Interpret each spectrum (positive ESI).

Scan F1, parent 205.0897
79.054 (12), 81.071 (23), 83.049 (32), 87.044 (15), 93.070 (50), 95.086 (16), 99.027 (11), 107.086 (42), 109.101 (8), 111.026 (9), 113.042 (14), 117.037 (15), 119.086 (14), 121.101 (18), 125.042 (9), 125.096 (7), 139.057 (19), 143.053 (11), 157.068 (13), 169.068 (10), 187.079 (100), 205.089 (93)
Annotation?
C9H17O3S+; most likely C9H16O3S as [M+H]+. No structure assigned. Retention 2.9 min.
Fragment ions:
  79.054: C6H7+
  81.071: C6H9+
  83.049: C5H7O+
  87.044: C4H7O2+
  93.070: C7H9+
  95.086: C7H11+
  99.027: C5H7S+
  107.086: C8H11+ (loss of CH6O3S)
  109.101: C8H13+ (loss of CH4O3S)
  111.026: C6H7S+ (loss of C3H10O3)
  113.042: C6H9S+ (loss of C3H8O3)
  117.037: C5H9OS+ (loss of C4H8O2)
  119.086: C9H11+ (loss of H6O3S)
  121.101: C9H13+ (loss of H4O3S)
  125.042: C7H9S+ (loss of C2H8O3)
  125.096: C8H13O+ (loss of CH4O2S)
  139.057: C8H11S+ (loss of CH6O3)
  143.053: C7H11OS+ (loss of C2H6O2)
  157.068: C8H13OS+ (loss of CH4O2)
  169.068: C9H13OS+ (loss of 2 H2O)
  187.079: C9H15O2S+ (loss of H2O)
  205.089: C9H17O3S+ (precursor)

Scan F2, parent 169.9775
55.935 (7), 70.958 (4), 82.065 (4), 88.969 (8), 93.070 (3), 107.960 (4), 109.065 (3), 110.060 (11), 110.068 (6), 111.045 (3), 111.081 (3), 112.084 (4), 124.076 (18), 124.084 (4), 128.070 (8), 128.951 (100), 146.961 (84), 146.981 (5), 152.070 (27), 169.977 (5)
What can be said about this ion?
Probably not a sample metabolite as such: iron adduct ion, FeC4H6N2O2+. Retention 2.9 min.

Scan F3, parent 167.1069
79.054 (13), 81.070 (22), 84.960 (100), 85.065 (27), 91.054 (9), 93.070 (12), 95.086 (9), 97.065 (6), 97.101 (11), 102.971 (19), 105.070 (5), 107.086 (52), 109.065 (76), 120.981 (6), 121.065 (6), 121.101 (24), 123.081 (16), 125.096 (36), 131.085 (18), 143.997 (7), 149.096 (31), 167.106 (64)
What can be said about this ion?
C10H15O2+; most likely C10H14O2 as [M+H]+. No structure assigned. Retention 2.9 min.
Fragment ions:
  79.054: C6H7+ (loss of C4H8O2)
  81.070: C6H9+ (loss of C4H6O2)
  85.065: C5H9O+ (loss of C5H6O)
  91.054: C7H7+ (loss of C3H8O2)
  93.070: C7H9+ (loss of C3H6O2)
  95.086: C7H11+ (loss of C3H4O2)
  97.065: C6H9O+ (loss of C4H6O)
  97.101: C7H13+ (loss of C3H2O2)
  105.070: C8H9+ (loss of C2H6O2)
  107.086: C8H11+ (loss of C2H4O2)
  109.065: C7H9O+ (loss of C3H6O)
  121.065: C8H9O+ (loss of C2H6O)
  121.101: C9H13+ (loss of CH2O2)
  123.081: C8H11O+ (loss of C2H4O)
  125.096: C8H13O+ (loss of C2H2O)
  131.085: C10H11+ (loss of 2 H2O)
  149.096: C10H13O+ (loss of H2O)
  167.106: C10H15O2+ (precursor)

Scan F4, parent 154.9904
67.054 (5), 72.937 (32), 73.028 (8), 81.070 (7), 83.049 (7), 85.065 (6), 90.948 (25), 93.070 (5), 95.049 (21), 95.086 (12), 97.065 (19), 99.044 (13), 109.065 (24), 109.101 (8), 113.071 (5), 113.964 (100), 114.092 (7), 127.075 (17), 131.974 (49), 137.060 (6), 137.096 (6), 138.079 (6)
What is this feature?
Probably not a sample metabolite as such: iron adduct ion, FeC4H7N2O+. Retention 2.9 min.

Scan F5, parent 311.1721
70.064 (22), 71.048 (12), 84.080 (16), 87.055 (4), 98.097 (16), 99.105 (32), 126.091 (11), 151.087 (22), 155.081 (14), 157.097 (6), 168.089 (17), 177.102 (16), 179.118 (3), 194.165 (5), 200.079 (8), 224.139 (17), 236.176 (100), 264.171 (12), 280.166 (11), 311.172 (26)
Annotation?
Small ions: 155.081 C7H11N2O2+, 151.087 C8H11N2O+, 126.091 C7H12NO+, 98.097 C6H12N+. Tentative formulas, best first: C14H23N4O4+ (88% of fragment height). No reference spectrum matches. Retention 2.9 min.

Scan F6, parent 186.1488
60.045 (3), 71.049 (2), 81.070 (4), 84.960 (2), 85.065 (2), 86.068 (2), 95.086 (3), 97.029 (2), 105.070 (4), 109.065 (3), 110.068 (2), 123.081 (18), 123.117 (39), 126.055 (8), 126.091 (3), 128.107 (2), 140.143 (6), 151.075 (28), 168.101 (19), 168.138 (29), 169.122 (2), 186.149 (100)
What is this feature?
C10H20NO2+; most likely C10H19NO2 as [M+H]+. No structure assigned. Retention 2.9 min.
Fragment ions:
  60.045: C2H6NO+
  71.049: C4H7O+
  81.070: C6H9+
  85.065: C5H9O+
  95.086: C7H11+ (loss of C3H9NO2)
  97.029: C5H5O2+ (loss of C5H15N)
  105.070: C8H9+ (loss of C2H11NO2)
  109.065: C7H9O+ (loss of C3H11NO)
  123.081: C8H11O+ (loss of C2H9NO)
  123.117: C9H15+ (loss of CH5NO2)
  126.091: C7H12NO+ (loss of C3H8O)
  128.107: C7H14NO+ (loss of C3H6O)
  140.143: C9H18N+ (loss of CH2O2)
  168.138: C10H18NO+ (loss of H2O)
  169.122: C10H17O2+ (loss of NH3)
  186.149: C10H20NO2+ (precursor)

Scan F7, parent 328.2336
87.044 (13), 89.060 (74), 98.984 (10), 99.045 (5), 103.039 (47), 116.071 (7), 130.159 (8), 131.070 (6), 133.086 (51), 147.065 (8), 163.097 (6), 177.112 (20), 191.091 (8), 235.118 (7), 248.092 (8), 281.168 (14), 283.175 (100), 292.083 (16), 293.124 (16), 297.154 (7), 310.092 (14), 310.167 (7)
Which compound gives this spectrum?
C14H34NO7+; most likely C14H30O7 as [M+NH4]+. No structure assigned. This scan alone may not settle the call. Retention 2.9 min.
Fragment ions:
  87.044: C4H7O2+
  89.060: C4H9O2+
  99.045: C5H7O2+
  103.039: C4H7O3+
  131.070: C6H11O3+
  133.086: C6H13O3+
  147.065: C6H11O4+
  163.097: C7H15O4+
  177.112: C8H17O4+
  283.175: C12H27O7+ (loss of C2H7N)

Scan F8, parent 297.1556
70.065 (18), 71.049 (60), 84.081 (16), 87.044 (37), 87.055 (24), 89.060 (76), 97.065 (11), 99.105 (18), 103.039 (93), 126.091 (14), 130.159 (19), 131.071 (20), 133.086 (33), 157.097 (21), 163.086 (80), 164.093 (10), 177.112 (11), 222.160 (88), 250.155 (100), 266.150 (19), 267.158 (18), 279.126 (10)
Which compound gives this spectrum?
Probably not a sample metabolite as such: magnesium adduct ion, MgC15H24NO2Na+. Retention 3.0 min.

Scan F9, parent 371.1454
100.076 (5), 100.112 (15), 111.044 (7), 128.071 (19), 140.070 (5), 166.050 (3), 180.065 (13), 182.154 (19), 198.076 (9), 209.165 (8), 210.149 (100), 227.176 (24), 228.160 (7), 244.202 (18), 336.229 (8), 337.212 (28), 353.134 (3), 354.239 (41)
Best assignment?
Best ion formula, uncertain: C16H23N2O8+. This scan alone may not settle the call. Retention 3.0 min.
Fragment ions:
  100.076: C5H10NO+
  100.112: C6H14N+
  111.044: C6H7O2+
  128.071: C6H10NO2+
  140.070: C7H10NO2+
  180.065: C9H10NO3+
  182.154: C11H20NO+
  198.076: C9H12NO4+
  209.165: C12H21N2O+
  210.149: C12H20NO2+

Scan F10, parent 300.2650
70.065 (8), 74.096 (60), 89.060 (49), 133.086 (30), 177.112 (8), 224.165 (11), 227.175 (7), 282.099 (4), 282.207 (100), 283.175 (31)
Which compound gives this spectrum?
Small ions: 89.060 C4H9O2+, 74.096 C4H12N+, 70.065 C4H8N+. No confident formula. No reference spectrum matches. Retention 3.1 min.

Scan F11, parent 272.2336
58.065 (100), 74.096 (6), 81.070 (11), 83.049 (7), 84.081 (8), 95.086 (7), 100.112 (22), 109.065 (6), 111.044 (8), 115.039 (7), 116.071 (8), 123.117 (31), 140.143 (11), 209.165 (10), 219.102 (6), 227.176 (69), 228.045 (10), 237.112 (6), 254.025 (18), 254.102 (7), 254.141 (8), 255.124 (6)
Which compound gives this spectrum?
Best ion formula, uncertain: C14H30N3O2+. This spectrum alone may not be enough to confirm it. Retention 3.1 min.
Fragment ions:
  58.065: C3H8N+
  74.096: C4H12N+
  81.070: C6H9+
  83.049: C5H7O+
  84.081: C5H10N+
  95.086: C7H11+
  100.112: C6H14N+
  109.065: C7H9O+
  111.044: C6H7O2+
  116.071: C5H10NO2+
  123.117: C9H15+
  140.143: C9H18N+
  209.165: C12H21N2O+ (loss of C2H9NO)
  227.176: C12H23N2O2+ (loss of C2H7N)

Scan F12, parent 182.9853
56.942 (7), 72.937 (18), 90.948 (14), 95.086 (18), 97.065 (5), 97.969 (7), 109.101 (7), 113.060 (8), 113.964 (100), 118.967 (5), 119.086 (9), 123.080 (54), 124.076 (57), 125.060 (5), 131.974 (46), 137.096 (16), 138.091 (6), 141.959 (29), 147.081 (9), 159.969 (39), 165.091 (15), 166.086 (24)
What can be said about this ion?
Reads as inorganic or metal-containing ion. Retention 3.1 min.

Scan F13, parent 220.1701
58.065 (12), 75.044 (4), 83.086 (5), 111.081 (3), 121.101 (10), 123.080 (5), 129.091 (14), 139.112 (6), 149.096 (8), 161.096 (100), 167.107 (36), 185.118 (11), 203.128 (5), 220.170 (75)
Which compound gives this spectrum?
Best ion formula, uncertain: C14H22NO+. Retention 3.2 min.
Fragment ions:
  58.065: C3H8N+
  83.086: C6H11+
  121.101: C9H13+ (loss of C5H9NO)
  123.080: C8H11O+ (loss of C6H11N)
  139.112: C9H15O+ (loss of C5H7N)
  149.096: C10H13O+ (loss of C4H9N)
  161.096: C11H13O+ (loss of C3H9N)
  220.170: C14H22NO+ (precursor)

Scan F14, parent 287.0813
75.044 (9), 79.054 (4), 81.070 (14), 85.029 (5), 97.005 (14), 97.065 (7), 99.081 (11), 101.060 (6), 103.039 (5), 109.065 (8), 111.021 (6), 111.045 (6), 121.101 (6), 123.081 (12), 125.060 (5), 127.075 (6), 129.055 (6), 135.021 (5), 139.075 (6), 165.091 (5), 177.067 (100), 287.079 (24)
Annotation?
Best ion formula, uncertain: C9H21O6P2+. Retention 3.2 min.
Fragment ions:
  75.044: C3H7O2+
  79.054: C6H7+
  81.070: C6H9+
  85.029: C4H5O2+
  97.005: CH6O3P+
  97.065: C6H9O+
  99.081: C6H11O+
  101.060: C5H9O2+
  103.039: C4H7O3+
  109.065: C7H9O+
  111.021: C2H8O3P+
  111.045: C6H7O2+
  121.101: C9H13+
  123.081: C8H11O+
  125.060: C7H9O2+
  127.075: C7H11O2+
  129.055: C6H9O3+
  135.021: C4H8O3P+
  139.075: C8H11O2+
  177.067: C7H14O3P+
  287.079: C9H21O6P2+ (precursor)
Possible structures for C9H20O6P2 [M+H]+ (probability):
  CCC1(COP(C)(=O)OC)COP(C)(=O)OC1, p=38%
  CCC1(COP(C)(=O)CO)COP(C)(=O)OC1, p=7%
  COP1(=O)OC(C)(P(=O)(OC)OC)CC1(C)C, p=6%
  something else, p=49%

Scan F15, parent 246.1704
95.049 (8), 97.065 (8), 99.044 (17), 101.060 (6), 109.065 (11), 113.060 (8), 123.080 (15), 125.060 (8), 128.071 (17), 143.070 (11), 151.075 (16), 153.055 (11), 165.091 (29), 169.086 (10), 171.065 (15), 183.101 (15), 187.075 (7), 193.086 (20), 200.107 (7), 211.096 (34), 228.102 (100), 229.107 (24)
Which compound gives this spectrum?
Ion formula C12H24NO4+; adduct and structure open. This scan alone may not settle the call. Some main peaks are unassigned, so the spectrum may be mixed. Retention 3.2 min.

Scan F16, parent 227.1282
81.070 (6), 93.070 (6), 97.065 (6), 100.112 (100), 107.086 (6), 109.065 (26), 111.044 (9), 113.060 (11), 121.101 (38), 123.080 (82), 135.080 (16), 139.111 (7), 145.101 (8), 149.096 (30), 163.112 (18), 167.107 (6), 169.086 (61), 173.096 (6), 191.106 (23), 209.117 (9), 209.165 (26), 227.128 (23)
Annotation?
C12H19O4+; most likely C12H18O4 as [M+H]+. No structure assigned. Retention 3.3 min.
Fragment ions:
  81.070: C6H9+
  93.070: C7H9+
  97.065: C6H9O+
  107.086: C8H11+
  109.065: C7H9O+
  111.044: C6H7O2+
  113.060: C6H9O2+
  121.101: C9H13+
  123.080: C8H11O+
  135.080: C9H11O+ (loss of C3H8O3)
  139.111: C9H15O+ (loss of C3H4O3)
  145.101: C11H13+ (loss of CH6O4)
  149.096: C10H13O+ (loss of C2H6O3)
  163.112: C11H15O+ (loss of CH2O2 + H2O)
  167.107: C10H15O2+ (loss of C2H4O2)
  169.086: C9H13O3+ (loss of C3H6O)
  173.096: C12H13O+ (loss of 3 H2O)
  191.106: C12H15O2+ (loss of 2 H2O)
  209.117: C12H17O3+ (loss of H2O)
  227.128: C12H19O4+ (precursor)

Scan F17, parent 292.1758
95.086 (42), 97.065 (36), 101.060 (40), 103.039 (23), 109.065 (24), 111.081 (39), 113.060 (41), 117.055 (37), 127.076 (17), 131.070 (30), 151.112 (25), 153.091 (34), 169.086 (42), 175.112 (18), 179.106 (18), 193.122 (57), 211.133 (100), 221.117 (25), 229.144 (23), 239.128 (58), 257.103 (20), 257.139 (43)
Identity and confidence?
C13H26NO6+; most likely C13H22O6 as [M+NH4]+. No structure assigned. Retention 3.3 min.
Fragment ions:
  95.086: C7H11+
  97.065: C6H9O+
  101.060: C5H9O2+
  103.039: C4H7O3+
  109.065: C7H9O+
  111.081: C7H11O+
  113.060: C6H9O2+
  117.055: C5H9O3+
  127.076: C7H11O2+
  131.070: C6H11O3+
  151.112: C10H15O+
  153.091: C9H13O2+
  175.112: C12H15O+
  179.106: C11H15O2+
  193.122: C12H17O2+ (loss of CH9NO4)
  211.133: C12H19O3+ (loss of CH7NO3)
  221.117: C13H17O3+ (loss of H9NO3)
  229.144: C12H21O4+ (loss of CH5NO2)
  239.128: C13H19O4+ (loss of 2 H2O + NH3)
  257.139: C13H21O5+ (loss of H2O + NH3)

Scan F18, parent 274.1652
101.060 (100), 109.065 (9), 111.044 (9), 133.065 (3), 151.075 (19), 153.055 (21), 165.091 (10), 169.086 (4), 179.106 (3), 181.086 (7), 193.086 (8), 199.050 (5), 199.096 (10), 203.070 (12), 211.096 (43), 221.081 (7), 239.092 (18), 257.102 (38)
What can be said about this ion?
Best ion formula, uncertain: C13H24NO5+. Retention 3.3 min.
Fragment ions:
  101.060: C5H9O2+
  109.065: C7H9O+
  111.044: C6H7O2+
  165.091: C10H13O2+
  181.086: C10H13O3+ (loss of C3H11NO2)
  193.086: C11H13O3+ (loss of C2H11NO2)
  199.096: C10H15O4+ (loss of C3H9NO)
  211.096: C11H15O4+ (loss of C2H9NO)

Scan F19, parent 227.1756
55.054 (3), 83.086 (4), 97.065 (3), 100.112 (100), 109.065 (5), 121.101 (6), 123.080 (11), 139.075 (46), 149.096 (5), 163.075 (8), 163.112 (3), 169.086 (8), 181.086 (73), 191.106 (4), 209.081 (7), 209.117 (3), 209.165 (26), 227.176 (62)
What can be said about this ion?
C12H23N2O2+; most likely C12H22N2O2 as [M+H]+. No structure assigned. Retention 3.3 min.
Fragment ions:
  83.086: C6H11+
  100.112: C6H14N+
  109.065: C7H9O+
  121.101: C9H13+
  123.080: C8H11O+
  139.075: C8H11O2+ (loss of C4H12N2)
  149.096: C10H13O+ (loss of C2H10N2O)
  209.165: C12H21N2O+ (loss of H2O)
  227.176: C12H23N2O2+ (precursor)
Possible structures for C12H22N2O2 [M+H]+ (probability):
  1,8-diazacyclotetradecane-2,7-dione, O=C1CCCCC(=O)NCCCCCCN1, p=41%
  something else, p=59%

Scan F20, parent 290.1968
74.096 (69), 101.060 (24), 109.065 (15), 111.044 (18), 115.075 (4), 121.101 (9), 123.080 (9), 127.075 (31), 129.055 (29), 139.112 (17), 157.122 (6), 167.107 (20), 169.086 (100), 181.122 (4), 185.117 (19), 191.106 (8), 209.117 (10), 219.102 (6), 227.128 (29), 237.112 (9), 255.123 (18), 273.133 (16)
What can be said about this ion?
Best ion formula, uncertain: C14H28NO5+. Retention 3.4 min.
Fragment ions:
  101.060: C5H9O2+
  109.065: C7H9O+
  111.044: C6H7O2+
  115.075: C6H11O2+
  121.101: C9H13+
  123.080: C8H11O+
  127.075: C7H11O2+
  129.055: C6H9O3+
  139.112: C9H15O+
  157.122: C9H17O2+
  181.122: C11H17O2+
  185.117: C10H17O3+
  191.106: C12H15O2+ (loss of C2H13NO3)
  209.117: C12H17O3+ (loss of C2H11NO2)
  227.128: C12H19O4+ (loss of C2H9NO)

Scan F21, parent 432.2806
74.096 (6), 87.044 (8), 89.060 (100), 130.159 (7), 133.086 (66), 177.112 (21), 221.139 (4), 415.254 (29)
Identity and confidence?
[M+NH4]+ of C18H38O10, probably Nonaethylene glycol, OCCOCCOCCOCCOCCOCCOCCOCCOCCO. Retention 3.4 min.
Fragment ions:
  87.044: C4H7O2+
  89.060: C4H9O2+ (piece *CCOCCO)
  133.086: C6H13O3+ (piece *CCOCCOCCO)
  177.112: C8H17O4+ (piece *CCOCCOCCOCCO)
  221.139: C10H21O5+ (piece *CCOCCOCCOCCOCCO)
  415.254: C18H39O10+ (loss of NH3)
Possible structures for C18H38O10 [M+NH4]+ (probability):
  Nonaethylene glycol, OCCOCCOCCOCCOCCOCCOCCOCCOCCO, p=88%
  something else, p=12%

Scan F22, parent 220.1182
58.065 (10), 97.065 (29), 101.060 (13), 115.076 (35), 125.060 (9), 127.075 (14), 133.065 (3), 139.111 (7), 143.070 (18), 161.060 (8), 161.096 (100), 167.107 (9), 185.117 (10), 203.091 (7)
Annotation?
C9H18NO5+; most likely C9H14O5 as [M+NH4]+. No structure assigned. Retention 3.4 min.
Fragment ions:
  97.065: C6H9O+
  101.060: C5H9O2+
  115.076: C6H11O2+
  125.060: C7H9O2+ (loss of C2H9NO3)
  127.075: C7H11O2+ (loss of C2H7NO3)
  143.070: C7H11O3+ (loss of C2H7NO2)
  203.091: C9H15O5+ (loss of NH3)

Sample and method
Organism listed for the study: Cyanobacteria
MS platform: Q Exactive
Preparation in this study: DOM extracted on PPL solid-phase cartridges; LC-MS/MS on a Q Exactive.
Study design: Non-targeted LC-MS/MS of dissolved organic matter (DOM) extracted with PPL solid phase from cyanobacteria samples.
Extract: PPL solid phase extraction
Material: dissolved organic matter PPL extract
Dataset: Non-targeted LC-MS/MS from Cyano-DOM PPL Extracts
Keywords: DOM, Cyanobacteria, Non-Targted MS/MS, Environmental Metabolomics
